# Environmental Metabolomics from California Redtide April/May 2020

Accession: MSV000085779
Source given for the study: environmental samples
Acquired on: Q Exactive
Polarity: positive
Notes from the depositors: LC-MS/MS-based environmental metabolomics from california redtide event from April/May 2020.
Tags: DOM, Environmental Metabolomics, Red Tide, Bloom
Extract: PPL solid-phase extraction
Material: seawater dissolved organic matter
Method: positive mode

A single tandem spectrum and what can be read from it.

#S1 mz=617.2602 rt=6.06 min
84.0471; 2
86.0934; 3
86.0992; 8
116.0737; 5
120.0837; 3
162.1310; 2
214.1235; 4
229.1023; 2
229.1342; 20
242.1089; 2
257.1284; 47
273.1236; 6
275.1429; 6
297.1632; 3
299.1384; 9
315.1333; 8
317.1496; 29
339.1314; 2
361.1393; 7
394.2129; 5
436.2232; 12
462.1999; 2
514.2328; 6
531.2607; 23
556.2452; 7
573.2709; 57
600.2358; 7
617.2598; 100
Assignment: Ion C33H37N4O8+, likely [M+H]+ of C33H36N4O8; structure open. Likely class: Tetrapyrroles and derivatives.
Assigned peaks: 617.2598: precursor; 600.2358: C33H34N3O8+ loss of NH3; 573.2709: C32H37N4O6+ loss of CO2; 556.2452: C32H34N3O6+ loss of CH3NO2; 531.2607: C30H35N4O5+ loss of C3H2O3; 436.2232: C25H30N3O4+; 394.2129: C23H28N3O3+; 361.1393: C18H21N2O6+; 317.1496: C17H21N2O4+; 275.1429: C20H19O+; 273.1236: C15H17N2O3+; 257.1284: C15H17N2O2+; 229.1342: C14H17N2O+; 229.1023: C18H13+; 214.1235: C14H16NO+
